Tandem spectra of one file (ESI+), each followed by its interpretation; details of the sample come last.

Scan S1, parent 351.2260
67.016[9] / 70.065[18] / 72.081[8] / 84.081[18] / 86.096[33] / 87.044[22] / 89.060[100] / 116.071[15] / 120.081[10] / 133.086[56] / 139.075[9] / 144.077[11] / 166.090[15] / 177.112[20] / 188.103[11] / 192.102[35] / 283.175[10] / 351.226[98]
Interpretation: Likely formula C17H32N2O4 ([M+Na]+, ion C17H32N2NaO4+). This ion alone may not settle the call. RT 3.5 min.
Annotated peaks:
67.016: C2H4NaO+
70.065: C4H8N+
72.081: C4H10N+
84.081: C5H10N+
86.096: C5H12N+
87.044: C4H7O2+
116.071: C5H10NO2+
120.081: C8H10N+
139.075: C8H11O2+
192.102: C11H14NO2+
351.226: C17H32N2NaO4+ precursor

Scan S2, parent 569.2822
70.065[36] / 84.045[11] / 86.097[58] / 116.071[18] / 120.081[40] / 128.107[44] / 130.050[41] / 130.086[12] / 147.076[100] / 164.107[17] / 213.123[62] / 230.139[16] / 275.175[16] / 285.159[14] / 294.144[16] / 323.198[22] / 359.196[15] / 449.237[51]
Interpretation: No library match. Formula: undetermined. Low-mass fragments fit 164.107 C10H14NO+, 147.076 C5H11N2O3+, 130.086 C6H12NO2+, 130.050 C5H8NO3+, 128.107 C7H14NO+, 120.081 C8H10N+, 116.071 C5H10NO2+, 86.097 C5H12N+, 84.045 C4H6NO+, 70.065 C4H8N+. RT 2.9 min.

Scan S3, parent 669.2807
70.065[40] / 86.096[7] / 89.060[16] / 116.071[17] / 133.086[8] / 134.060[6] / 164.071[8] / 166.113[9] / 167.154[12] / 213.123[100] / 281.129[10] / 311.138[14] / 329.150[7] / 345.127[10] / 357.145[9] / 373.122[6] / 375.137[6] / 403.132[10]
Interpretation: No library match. Formula candidates: C38H41N2O9+ (96% of fragment height). Low-mass fragments fit 167.154 C10H19N2+, 116.071 C5H10NO2+, 89.060 C4H9O2+, 86.096 C5H12N+, 70.065 C4H8N+. RT 2.8 min.

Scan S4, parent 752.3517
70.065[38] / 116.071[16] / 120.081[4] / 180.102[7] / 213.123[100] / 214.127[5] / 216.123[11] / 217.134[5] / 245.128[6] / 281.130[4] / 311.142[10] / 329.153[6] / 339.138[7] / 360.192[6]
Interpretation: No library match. Formula: undetermined. Low-mass fragments fit 116.071 C5H10NO2+, 70.065 C4H8N+. RT 3.0 min.

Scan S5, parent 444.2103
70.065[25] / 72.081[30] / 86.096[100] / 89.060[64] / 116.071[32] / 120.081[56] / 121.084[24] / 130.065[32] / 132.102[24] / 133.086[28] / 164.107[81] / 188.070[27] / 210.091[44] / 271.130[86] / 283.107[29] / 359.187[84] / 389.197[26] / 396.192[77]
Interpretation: Ion formula probably C21H31N3NaO6+. This ion alone may not settle the call. RT 2.8 min.
Annotated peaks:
70.065: C4H8N+
72.081: C4H10N+
86.096: C5H12N+
116.071: C5H10NO2+
120.081: C8H10N+
130.065: C9H8N+
132.102: C6H14NO2+
164.107: C10H14NO+
188.070: C11H10NO2+
210.091: C14H12NO+

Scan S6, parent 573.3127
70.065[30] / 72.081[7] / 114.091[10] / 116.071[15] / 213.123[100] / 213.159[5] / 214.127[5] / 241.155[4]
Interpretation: Ion formula probably C26H45N4O10+. RT 3.1 min.
Annotated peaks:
70.065: C4H8N+
72.081: C4H10N+
114.091: C6H12NO+
116.071: C5H10NO2+
213.123: C10H17N2O3+
213.159: C11H21N2O2+
241.155: C12H21N2O3+

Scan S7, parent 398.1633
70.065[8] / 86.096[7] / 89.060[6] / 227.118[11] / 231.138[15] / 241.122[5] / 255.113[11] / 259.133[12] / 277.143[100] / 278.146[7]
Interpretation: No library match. Formula: undetermined. Low-mass fragments fit 89.060 C4H9O2+, 86.096 C5H12N+, 70.065 C4H8N+. RT 3.4 min.

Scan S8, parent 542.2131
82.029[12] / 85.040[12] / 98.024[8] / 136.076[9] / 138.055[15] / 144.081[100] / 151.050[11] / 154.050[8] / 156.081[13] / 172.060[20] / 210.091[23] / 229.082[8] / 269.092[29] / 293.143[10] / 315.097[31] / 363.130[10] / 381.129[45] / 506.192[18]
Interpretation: Ion formula probably C27H32N3O9+. RT 3.0 min.
Annotated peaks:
82.029: C4H4NO+
85.040: C3H5N2O+
98.024: C4H4NO2+
136.076: C8H10NO+
138.055: C7H8NO2+
144.081: C10H10N+
151.050: C7H7N2O2+
154.050: C7H8NO3+
156.081: C11H10N+
172.060: C7H10NO4+
210.091: C14H12NO+
229.082: C9H13N2O5+
269.092: C15H13N2O3+
315.097: C16H15N2O5+
363.130: C18H21NO7+•
381.129: C17H21N2O8+
506.192: C27H28N3O7+

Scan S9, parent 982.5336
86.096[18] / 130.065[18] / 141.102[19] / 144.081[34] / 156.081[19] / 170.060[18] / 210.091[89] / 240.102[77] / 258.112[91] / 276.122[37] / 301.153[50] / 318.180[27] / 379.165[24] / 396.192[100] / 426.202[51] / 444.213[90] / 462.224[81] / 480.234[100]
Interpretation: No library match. Formula: undetermined. Low-mass fragments fit 156.081 C11H10N+, 144.081 C10H10N+, 141.102 C7H13N2O+, 130.065 C9H8N+, 86.096 C5H12N+. RT 2.9 min.

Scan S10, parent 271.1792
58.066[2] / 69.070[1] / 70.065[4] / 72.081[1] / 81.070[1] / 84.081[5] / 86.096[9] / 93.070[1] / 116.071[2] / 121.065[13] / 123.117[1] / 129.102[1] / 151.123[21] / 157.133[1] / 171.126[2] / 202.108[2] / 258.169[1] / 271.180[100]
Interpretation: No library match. Formula: undetermined. Low-mass fragments fit 151.123 C9H15N2+, 129.102 C6H13N2O+, 123.117 C9H15+, 121.065 C8H9O+, 93.070 C7H9+, 86.096 C5H12N+, 84.081 C5H10N+, 72.081 C4H10N+, 70.065 C4H8N+, 69.070 C5H9+, 58.066 C3H8N+. RT 2.8 min.

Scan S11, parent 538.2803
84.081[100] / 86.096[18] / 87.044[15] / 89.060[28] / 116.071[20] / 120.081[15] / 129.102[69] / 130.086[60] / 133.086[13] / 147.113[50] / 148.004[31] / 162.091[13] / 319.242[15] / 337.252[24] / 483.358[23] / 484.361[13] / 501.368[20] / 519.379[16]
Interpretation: Likely formula C26H45NO7S ([M+Na]+, ion C26H45NNaO7S+). Likely class: Steroids and steroid derivatives. A better scan would help confirm this. RT 3.6 min.
Annotated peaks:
84.081: C5H10N+
86.096: C5H12N+
87.044: C4H7O2+
116.071: C5H10NO2+
120.081: C8H10N+
130.086: C6H12NO2+
162.091: C10H12NO+

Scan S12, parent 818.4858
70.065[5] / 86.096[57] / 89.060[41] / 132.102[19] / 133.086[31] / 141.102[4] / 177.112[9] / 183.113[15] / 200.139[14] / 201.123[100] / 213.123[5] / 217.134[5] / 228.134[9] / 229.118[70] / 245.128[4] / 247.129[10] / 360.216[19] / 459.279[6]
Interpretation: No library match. Formula: undetermined. Low-mass fragments fit 132.102 C6H14NO2+, 89.060 C4H9O2+, 86.096 C5H12N+, 70.065 C4H8N+. RT 2.7 min.

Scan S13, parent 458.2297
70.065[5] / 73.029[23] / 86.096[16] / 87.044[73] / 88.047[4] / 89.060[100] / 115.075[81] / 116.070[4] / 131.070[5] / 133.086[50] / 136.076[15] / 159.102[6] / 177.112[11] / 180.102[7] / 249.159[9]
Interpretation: Likely formula C24H31N3O6 ([M+H]+, ion C24H32N3O6+). RT 3.1 min.
Structure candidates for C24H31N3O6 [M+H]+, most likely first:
Tyr-Leu-Tyr, CC(C)CC(NC(=O)C(N)Cc1ccc(O)cc1)C(=O)NC(Cc1ccc(O)cc1)C(=O)O (24%)
something else (76%)
Annotated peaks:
70.065: C4H8N+
73.029: C3H5O2+
86.096: C5H12N+
87.044: C4H7O2+
115.075: C6H11O2+
116.070: C5H10NO2+
131.070: C6H11O3+
136.076: C8H10NO+
159.102: C8H15O3+
180.102: C10H14NO2+
249.159: C14H21N2O2+

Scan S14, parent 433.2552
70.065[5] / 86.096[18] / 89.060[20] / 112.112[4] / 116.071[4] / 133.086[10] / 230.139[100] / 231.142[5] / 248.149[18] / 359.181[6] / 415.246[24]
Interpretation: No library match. Formula candidates: C20H37N2O8+ (94% of fragment height). The first would be C20H36N2O8 as [M+H]+. Under C20H37N2O8+: peaks explained: 415.246 C20H35N2O7+, 359.181 C16H27N2O7+, 248.149 C11H22NO5+, 230.139 C11H20NO4+, 116.071 C5H10NO2+, 112.112 C7H14N+, 89.060 C4H9O2+, 86.096 C5H12N+, 70.065 C4H8N+. Mass differences fit H2O to 415.246. RT 3.5 min.

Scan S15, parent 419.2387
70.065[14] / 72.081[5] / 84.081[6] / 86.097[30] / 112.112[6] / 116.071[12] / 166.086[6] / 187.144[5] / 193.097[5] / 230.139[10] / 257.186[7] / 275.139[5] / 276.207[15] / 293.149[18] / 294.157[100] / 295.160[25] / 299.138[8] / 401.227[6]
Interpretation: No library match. Formula: undetermined. Low-mass fragments fit 116.071 C5H10NO2+, 112.112 C7H14N+, 86.097 C5H12N+, 84.081 C5H10N+, 70.065 C4H8N+. RT 3.2 min.

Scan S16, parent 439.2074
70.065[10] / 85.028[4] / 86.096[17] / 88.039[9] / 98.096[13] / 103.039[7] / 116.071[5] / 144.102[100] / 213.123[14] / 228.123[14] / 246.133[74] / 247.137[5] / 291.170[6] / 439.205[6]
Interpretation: Likely formula C21H30N2O8 ([M+H]+, ion C21H31N2O8+). RT 2.9 min.
Annotated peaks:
70.065: C4H8N+
85.028: C4H5O2+
86.096: C5H12N+
88.039: C3H6NO2+
98.096: C6H12N+
103.039: C4H7O3+
116.071: C5H10NO2+
144.102: C7H14NO2+
213.123: C10H17N2O3+
228.123: C11H18NO4+
246.133: C11H20NO5+
291.170: C16H23N2O3+
439.205: C21H31N2O8+ precursor

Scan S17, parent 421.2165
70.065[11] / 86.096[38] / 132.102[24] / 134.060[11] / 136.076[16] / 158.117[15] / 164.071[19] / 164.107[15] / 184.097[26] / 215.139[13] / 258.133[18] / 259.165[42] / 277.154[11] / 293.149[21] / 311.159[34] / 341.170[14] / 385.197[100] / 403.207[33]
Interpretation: Ion formula probably C18H33N2O9+. RT 2.9 min.
Annotated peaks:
70.065: C4H8N+
86.096: C5H12N+
132.102: C6H14NO2+
134.060: C8H8NO+
136.076: C8H10NO+
158.117: C8H16NO2+
164.071: C9H10NO2+
164.107: C10H14NO+
184.097: C9H14NO3+
215.139: C10H19N2O3+
258.133: C12H20NO5+
259.165: C12H23N2O4+
277.154: C15H21N2O3+
293.149: C15H21N2O4+
311.159: C15H23N2O5+
341.170: C16H25N2O6+
385.197: C18H29N2O7+
403.207: C18H31N2O8+

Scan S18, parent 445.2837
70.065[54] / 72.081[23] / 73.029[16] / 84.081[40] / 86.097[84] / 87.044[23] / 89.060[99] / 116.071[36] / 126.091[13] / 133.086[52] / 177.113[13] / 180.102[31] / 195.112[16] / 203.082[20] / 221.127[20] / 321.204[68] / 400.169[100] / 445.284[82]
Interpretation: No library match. Formula: undetermined. Low-mass fragments fit 126.091 C7H12NO+, 116.071 C5H10NO2+, 89.060 C4H9O2+, 87.044 C4H7O2+, 86.097 C5H12N+, 84.081 C5H10N+, 73.029 C3H5O2+, 72.081 C4H10N+, 70.065 C4H8N+. RT 3.3 min.

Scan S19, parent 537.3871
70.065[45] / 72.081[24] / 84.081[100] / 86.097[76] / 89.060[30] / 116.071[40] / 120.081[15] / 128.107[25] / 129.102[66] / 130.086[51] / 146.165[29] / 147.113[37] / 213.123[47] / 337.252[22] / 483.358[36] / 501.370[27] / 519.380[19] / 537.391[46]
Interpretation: Ion formula probably C30H53N2O6+. RT 3.3 min.
Structure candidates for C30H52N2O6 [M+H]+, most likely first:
Lys-CA, CC(CCC(=O)NC(CCCCN)C(=O)O)C1CCC2C3C(O)CC4CC(O)CCC4(C)C3CC(O)C12C (10%)
something else (90%)
Annotated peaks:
70.065: C4H8N+
72.081: C4H10N+
84.081: C5H10N+
86.097: C5H12N+
116.071: C5H10NO2+
120.081: C8H10N+
128.107: C7H14NO+
129.102: C6H13N2O+
130.086: C6H12NO2+
147.113: C6H15N2O2+
213.123: C10H17N2O3+
483.358: C30H47N2O3+
501.370: C30H49N2O4+
519.380: C30H51N2O5+
537.391: C30H53N2O6+ precursor

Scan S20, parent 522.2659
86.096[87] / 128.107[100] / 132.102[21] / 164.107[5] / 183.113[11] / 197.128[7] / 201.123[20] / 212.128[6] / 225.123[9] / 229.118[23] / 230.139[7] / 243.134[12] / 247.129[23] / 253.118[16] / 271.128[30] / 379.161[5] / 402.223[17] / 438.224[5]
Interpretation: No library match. Formula candidates: C22H40N3O11+ (100% of fragment height). Low-mass fragments fit 164.107 C10H14NO+, 132.102 C6H14NO2+, 128.107 C7H14NO+, 86.096 C5H12N+. RT 3.1 min.

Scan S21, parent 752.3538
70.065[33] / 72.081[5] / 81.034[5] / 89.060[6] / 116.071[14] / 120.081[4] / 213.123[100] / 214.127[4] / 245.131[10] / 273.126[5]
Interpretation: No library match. Formula: undetermined. Low-mass fragments fit 116.071 C5H10NO2+, 89.060 C4H9O2+, 72.081 C4H10N+, 70.065 C4H8N+. RT 3.5 min.

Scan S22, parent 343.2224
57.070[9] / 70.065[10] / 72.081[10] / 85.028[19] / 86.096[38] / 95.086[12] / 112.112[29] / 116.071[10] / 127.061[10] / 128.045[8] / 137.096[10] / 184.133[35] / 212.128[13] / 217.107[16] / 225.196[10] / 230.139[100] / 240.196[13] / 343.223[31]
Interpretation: Likely formula C17H30N2O5 ([M+H]+, ion C17H31N2O5+). Likely class: Carboxylic acids and derivatives. RT 3.0 min.
Annotated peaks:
57.070: C4H9+
70.065: C4H8N+
72.081: C4H10N+
85.028: C4H5O2+
86.096: C5H12N+
95.086: C7H11+
112.112: C7H14N+
116.071: C5H10NO2+
137.096: C9H13O+
184.133: C10H18NO2+
212.128: C11H18NO3+
217.107: C10H17O5+
225.196: C13H25N2O+
230.139: C11H20NO4+
240.196: C14H26NO2+
343.223: C17H31N2O5+ precursor

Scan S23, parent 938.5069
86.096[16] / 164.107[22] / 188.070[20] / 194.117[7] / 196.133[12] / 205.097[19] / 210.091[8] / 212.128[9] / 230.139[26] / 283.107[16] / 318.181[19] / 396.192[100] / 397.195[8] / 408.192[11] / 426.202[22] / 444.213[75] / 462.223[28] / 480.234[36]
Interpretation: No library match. Formula: undetermined. Low-mass fragments fit 164.107 C10H14NO+, 86.096 C5H12N+. RT 2.7 min.

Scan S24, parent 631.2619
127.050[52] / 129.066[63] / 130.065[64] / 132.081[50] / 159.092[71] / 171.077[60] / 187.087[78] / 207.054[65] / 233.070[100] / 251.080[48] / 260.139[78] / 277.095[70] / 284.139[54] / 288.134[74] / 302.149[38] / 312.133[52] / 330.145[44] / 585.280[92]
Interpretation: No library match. Formula: undetermined. Low-mass fragments fit 171.077 C7H11N2O3+, 159.092 C10H11N2+, 132.081 C9H10N+, 130.065 C9H8N+, 129.066 C5H9N2O2+, 127.050 C5H7N2O2+. RT 2.9 min.

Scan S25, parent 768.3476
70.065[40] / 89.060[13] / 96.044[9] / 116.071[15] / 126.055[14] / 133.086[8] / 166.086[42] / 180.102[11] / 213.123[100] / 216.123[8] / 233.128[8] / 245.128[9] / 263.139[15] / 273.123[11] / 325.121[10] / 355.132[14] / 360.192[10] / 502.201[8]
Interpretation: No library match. Formula: undetermined. Low-mass fragments fit 126.055 C6H8NO2+, 116.071 C5H10NO2+, 96.044 C5H6NO+, 89.060 C4H9O2+, 70.065 C4H8N+. RT 3.2 min.

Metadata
Species: Homo sapiens
Acquired on: Q Exactive
Study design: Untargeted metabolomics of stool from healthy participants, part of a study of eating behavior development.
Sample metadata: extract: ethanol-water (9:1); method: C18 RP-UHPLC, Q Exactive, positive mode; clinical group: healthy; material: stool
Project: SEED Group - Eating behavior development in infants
Tags: Metabolomics
Accession: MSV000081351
